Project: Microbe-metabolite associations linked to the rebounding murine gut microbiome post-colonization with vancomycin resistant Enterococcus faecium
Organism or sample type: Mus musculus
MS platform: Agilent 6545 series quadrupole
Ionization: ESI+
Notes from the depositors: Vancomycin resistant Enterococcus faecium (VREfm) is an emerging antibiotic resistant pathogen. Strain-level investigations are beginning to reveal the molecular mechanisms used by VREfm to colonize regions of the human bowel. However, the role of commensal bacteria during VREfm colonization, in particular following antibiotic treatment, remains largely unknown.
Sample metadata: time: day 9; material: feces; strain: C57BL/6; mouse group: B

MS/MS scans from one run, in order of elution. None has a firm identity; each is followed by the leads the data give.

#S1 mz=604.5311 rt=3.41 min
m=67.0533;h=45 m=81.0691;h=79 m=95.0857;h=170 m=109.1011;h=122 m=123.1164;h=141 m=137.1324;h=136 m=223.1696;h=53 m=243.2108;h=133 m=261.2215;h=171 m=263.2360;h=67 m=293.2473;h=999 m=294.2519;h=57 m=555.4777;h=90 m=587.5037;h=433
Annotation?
C38H70NO4+; most likely C38H66O4 as [M+NH4]+. No structure assigned. Likely class: Fatty Acyls.
Structure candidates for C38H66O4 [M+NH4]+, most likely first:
CCCCCC(C=CC=CCCCCCCCC(=O)OC)C(C=CC=CCCCCCCCC(=O)OC)CCCCC (in silico), p=0.12
none of these, p=0.88
Annotated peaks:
587.5037 C38H67O4+ (NH3 lost)
555.4777 C37H63O3+ (CH7NO lost)
293.2473 C19H33O2+
263.2360 C18H31O+
261.2215 C18H29O+
243.2108 C18H27+
223.1696 C14H23O2+
137.1324 C10H17+
123.1164 C9H15+
109.1011 C8H13+
95.0857 C7H11+
81.0691 C6H9+
67.0533 C5H7+

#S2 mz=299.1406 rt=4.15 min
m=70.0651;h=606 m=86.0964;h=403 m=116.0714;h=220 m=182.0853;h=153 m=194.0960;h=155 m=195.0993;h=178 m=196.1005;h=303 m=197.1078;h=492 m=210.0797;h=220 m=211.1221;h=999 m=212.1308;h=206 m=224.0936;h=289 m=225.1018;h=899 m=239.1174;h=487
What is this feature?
Ion formula probably C17H19N2O3+.
Annotated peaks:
239.1174 C15H15N2O+ (C2H4O2 lost)
225.1018 C14H13N2O+ (C3H6O2 lost)
224.0936 C14H12N2O+•
212.1308 C14H16N2+•
211.1221 C14H15N2+ (C3H4O3 lost)
197.1078 C13H13N2+ (C4H6O3 lost)
194.0960 C14H12N+ (C3H7NO3 lost)
86.0964 C5H12N+
70.0651 C4H8N+

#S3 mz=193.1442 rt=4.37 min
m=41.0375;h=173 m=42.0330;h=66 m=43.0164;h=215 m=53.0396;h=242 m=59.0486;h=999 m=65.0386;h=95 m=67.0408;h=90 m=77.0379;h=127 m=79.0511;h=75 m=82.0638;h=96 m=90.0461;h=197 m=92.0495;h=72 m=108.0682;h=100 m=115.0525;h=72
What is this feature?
C9H21O4+; most likely C9H20O4 as [M+H]+. No structure assigned. Likely class: Organooxygen compounds. A better scan would help confirm this.
Annotated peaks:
77.0379 C6H5+ (C3H16O4 lost)
65.0386 C5H5+ (C4H16O4 lost)
59.0486 C3H7O+ (C6H14O3 lost)
41.0375 C3H5+ (C6H16O4 lost)

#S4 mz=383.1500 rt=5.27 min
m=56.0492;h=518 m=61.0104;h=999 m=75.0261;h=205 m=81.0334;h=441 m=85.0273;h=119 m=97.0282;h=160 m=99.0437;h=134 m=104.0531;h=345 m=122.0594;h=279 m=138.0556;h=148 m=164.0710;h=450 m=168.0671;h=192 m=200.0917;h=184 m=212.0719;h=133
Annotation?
C14H27N2O8S+; most likely C14H26N2O8S as [M+H]+. No structure assigned. Likely class: Carboxylic acids and derivatives. A better scan would help confirm this.
Structure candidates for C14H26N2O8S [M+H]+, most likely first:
CSCCC(NCC(=O)C(O)C(O)C(O)CO)C(=O)NC(C)C(=O)O (in silico), p=0.08
CSCCC(NC(=O)C(C)NCC(=O)C(O)C(O)C(O)CO)C(=O)O (in silico), p=0.03
none of these, p=0.89
Annotated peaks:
200.0917 C9H14NO4+ (C5H13NO4S lost)
168.0671 C11H8N2+•
164.0710 C9H10NO2+
122.0594 C7H8NO+
104.0531 C4H10NS+
99.0437 C5H7O2+
97.0282 C5H5O2+
85.0273 C4H5O2+
81.0334 C5H5O+
75.0261 C3H7S+
61.0104 C2H5S+
56.0492 C3H6N+

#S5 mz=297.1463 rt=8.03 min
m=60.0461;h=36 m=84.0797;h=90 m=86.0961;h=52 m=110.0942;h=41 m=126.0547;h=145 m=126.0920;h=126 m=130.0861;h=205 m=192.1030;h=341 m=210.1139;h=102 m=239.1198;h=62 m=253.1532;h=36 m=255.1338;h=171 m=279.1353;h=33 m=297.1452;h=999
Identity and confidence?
Ion formula C14H21N2O5+; adduct and structure open. A better scan would help confirm this.

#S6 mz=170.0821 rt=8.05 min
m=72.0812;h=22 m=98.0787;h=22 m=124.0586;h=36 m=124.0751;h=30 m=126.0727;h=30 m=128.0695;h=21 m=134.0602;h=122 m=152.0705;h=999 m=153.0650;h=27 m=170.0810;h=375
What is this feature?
[M+H]+ of C8H11NO3, probably pyridoxine, Cc1ncc(CO)c(CO)c1O. Likely class: Pyridines and derivatives.
Structure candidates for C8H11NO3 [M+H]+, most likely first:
pyridoxine, Cc1ncc(CO)c(CO)c1O, p=0.77
none of these, p=0.23
Annotated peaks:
170.0810 precursor
152.0705 C8H10NO2+ (H2O lost)
134.0602 C8H8NO+ (2 H2O lost)

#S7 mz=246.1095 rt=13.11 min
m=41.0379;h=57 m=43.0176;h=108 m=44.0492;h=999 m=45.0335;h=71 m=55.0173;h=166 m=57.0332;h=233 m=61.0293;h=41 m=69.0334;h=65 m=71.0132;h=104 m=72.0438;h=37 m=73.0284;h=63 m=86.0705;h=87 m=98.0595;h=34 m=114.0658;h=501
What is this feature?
Ion formula probably C9H16N3O5+. This spectrum alone may not be enough to confirm it.
Annotated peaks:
114.0658 C4H8N3O+ (C5H8O4 lost)
86.0705 C3H8N3+ (C6H8O5 lost)
73.0284 C3H5O2+ (C6H11N3O3 lost)
71.0132 C3H3O2+ (C6H13N3O3 lost)
69.0334 C4H5O+ (C5H11N3O4 lost)
57.0332 C3H5O+ (C6H11N3O4 lost)
55.0173 C3H3O+ (C6H13N3O4 lost)
45.0335 C2H5O+
44.0492 C2H6N+
43.0176 C2H3O+
41.0379 C3H5+

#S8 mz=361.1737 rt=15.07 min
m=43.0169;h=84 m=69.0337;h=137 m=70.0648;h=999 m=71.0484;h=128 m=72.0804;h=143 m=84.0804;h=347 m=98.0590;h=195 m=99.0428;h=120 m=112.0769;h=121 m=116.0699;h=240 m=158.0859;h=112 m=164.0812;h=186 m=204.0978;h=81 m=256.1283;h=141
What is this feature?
Ion formula probably C14H25N4O7+.
Structure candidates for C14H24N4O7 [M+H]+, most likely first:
CC(=O)NC(CCCN=C1NC(=O)C(CC(O)C(O)CO)N1)C(=O)O (in silico), p=0.17
none of these, p=0.83
Annotated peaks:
256.1283 C11H18N3O4+ (C3H7NO3 lost)
204.0978 C7H14N3O4+ (C7H11NO3 lost)
164.0812 C8H10N3O+ (C6H15NO6 lost)
116.0699 C5H10NO2+
98.0590 C5H8NO+
84.0804 C5H10N+
72.0804 C4H10N+
71.0484 C4H7O+
70.0648 C4H8N+
69.0337 C4H5O+
43.0169 C2H3O+

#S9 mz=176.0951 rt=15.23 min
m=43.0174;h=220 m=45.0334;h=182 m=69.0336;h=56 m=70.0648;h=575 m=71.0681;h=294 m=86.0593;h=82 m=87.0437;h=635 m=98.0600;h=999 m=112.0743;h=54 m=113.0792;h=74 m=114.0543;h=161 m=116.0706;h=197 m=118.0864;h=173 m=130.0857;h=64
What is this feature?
By mass alone: 70.0648 C4H8N+. Commonly read as 70.0648 (proline immonium), though other structures fit.

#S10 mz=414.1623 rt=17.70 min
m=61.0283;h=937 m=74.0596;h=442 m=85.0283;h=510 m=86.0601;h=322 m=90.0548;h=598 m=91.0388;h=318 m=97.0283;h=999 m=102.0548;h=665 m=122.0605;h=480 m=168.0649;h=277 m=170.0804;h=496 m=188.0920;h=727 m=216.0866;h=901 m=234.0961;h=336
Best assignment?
C15H28NO12+; most likely C15H27NO12 as [M+H]+. No structure assigned.
Annotated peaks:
234.0961 C9H16NO6+ (C6H12O6 lost)
216.0866 C9H14NO5+ (C6H14O7 lost)
188.0920 C8H14NO4+
170.0804 C8H12NO3+
168.0649 C8H10NO3+
122.0605 C7H8NO+
102.0548 C4H8NO2+
97.0283 C5H5O2+
91.0388 C3H7O3+
90.0548 C3H8NO2+
86.0601 C4H8NO+
85.0283 C4H5O2+
74.0596 C3H8NO+
61.0283 C2H5O2+

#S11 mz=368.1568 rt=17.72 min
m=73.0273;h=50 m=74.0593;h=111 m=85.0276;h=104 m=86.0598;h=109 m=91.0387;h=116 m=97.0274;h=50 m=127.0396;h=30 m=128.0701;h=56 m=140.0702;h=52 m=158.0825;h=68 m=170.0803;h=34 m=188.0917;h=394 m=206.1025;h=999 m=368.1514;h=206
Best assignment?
Ion formula probably C14H26NO10+.
Annotated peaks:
368.1514 precursor
206.1025 C8H16NO5+ (C6H10O5 lost)
188.0917 C8H14NO4+ (C6H12O6 lost)
140.0702 C7H10NO2+
128.0701 C6H10NO2+
97.0274 C5H5O2+
91.0387 C3H7O3+
86.0598 C4H8NO+
85.0276 C4H5O2+
74.0593 C3H8NO+
73.0273 C3H5O2+

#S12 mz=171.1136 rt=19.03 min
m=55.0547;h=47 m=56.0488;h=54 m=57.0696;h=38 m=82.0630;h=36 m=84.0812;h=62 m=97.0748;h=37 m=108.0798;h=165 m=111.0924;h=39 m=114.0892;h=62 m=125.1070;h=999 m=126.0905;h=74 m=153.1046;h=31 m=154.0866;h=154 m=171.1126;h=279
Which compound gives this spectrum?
C8H15N2O2+; most likely C8H14N2O2 as [M+H]+. No structure assigned. Likely class: Carboxylic acids and derivatives.
Annotated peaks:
171.1126 precursor
154.0866 C8H12NO2+ (NH3 lost)
126.0905 C7H12NO+ (CH3NO lost)
125.1070 C7H13N2+ (CH2O2 lost)
108.0798 C7H10N+ (CH5NO2 lost)
84.0812 C5H10N+ (C3H5NO2 lost)
56.0488 C3H6N+ (C5H9NO2 lost)
55.0547 C4H7+ (C4H8N2O2 lost)

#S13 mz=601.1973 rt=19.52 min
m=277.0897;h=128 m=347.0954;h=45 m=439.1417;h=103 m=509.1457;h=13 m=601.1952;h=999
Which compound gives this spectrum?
[M+Na]+ of C21H38O18; a weak lead is OCC(O)COC1OC(CO)C(O)C(OC2OC(CO)C(OC3OC(CO)C(O)C(O)C3O)C(O)C2O)C1O or something close to it. Likely class: Glycerolipids.
Annotated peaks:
601.1952 precursor
509.1457 C18H30NaO15+ (C3H8O3 lost)
439.1417 C15H28NaO13+ (C6H10O5 lost)
347.0954 C12H20NaO10+
277.0897 C9H18NaO8+

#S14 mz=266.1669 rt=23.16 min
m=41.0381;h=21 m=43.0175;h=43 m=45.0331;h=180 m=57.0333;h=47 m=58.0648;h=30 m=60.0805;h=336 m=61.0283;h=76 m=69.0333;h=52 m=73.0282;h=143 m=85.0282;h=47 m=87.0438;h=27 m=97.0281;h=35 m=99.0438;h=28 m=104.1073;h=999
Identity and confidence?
By mass alone: 61.0283 C2H5O2+, 60.0805 C3H10N+, 45.0331 C2H5O+.

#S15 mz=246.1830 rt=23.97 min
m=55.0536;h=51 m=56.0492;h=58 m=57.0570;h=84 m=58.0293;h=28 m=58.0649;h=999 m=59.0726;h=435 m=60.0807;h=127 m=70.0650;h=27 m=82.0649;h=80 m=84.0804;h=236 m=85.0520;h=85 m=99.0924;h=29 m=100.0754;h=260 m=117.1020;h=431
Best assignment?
Tentatively C[N+](C)(C)CC(=O)NCCCCC(N)C(=O)O (C11H24N3O3, [M]+). Likely class: Carboxylic acids and derivatives.
Structure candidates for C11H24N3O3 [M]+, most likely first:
C[N+](C)(C)CC(=O)NCCCCC(N)C(=O)O, p=0.61
C[N+](C)(C)CC(=O)NC(CCCCN)C(=O)O (in silico), p=0.05
none of these, p=0.34
Annotated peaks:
117.1020 C5H13N2O+ (C6H11NO2 lost)
100.0754 C5H10NO+ (C6H14N2O2 lost)
84.0804 C5H10N+ (C6H14N2O3 lost)
82.0649 C5H8N+ (C6H16N2O3 lost)
60.0807 C3H10N+ (C8H14N2O3 lost)
58.0649 C3H8N+ (C8H16N2O3 lost)
56.0492 C3H6N+ (C8H18N2O3 lost)
55.0536 C4H7+ (C7H17N3O3 lost)

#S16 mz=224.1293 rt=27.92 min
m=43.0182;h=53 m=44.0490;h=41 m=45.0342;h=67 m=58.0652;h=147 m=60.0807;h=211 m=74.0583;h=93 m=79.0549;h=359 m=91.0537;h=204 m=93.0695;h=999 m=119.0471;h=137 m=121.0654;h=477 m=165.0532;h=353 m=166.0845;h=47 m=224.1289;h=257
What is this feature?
Ion formula C12H18NO3+; adduct and structure open. A better scan would help confirm this.
Annotated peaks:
224.1289 precursor
121.0654 C8H9O+ (C4H9NO2 lost)
93.0695 C7H9+ (C5H9NO3 lost)
91.0537 C7H7+ (C5H11NO3 lost)
79.0549 C6H7+ (C6H11NO3 lost)
60.0807 C3H10N+ (C9H8O3 lost)
58.0652 C3H8N+ (C9H10O3 lost)
45.0342 C2H5O+ (C10H13NO2 lost)
44.0490 C2H6N+ (C10H12O3 lost)
43.0182 C2H3O+ (C10H15NO2 lost)

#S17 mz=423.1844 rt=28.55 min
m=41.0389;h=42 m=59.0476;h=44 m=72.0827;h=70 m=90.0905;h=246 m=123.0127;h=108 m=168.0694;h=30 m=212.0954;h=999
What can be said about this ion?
Ion formula probably C14H35N2O8S2+.
Annotated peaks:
212.0954 C7H18NO4S+
123.0127 C6H5NS+•
90.0905 C4H12NO+
41.0389 C3H5+

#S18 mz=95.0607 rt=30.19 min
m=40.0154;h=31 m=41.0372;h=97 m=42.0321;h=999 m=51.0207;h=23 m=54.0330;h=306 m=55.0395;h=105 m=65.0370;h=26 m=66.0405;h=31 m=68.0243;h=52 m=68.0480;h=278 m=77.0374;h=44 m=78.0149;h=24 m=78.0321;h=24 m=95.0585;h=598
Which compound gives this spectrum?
Mass differences fit HCN to 68.0480.

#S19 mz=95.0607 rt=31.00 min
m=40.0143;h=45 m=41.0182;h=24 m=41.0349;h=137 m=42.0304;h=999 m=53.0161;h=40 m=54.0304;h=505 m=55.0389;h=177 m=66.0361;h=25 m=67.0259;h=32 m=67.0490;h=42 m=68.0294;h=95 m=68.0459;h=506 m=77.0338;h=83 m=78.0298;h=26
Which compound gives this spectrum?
Ion formula C5H7N2+; adduct and structure open. A better scan would help confirm this. Some main peaks are unassigned, so the spectrum may be mixed.
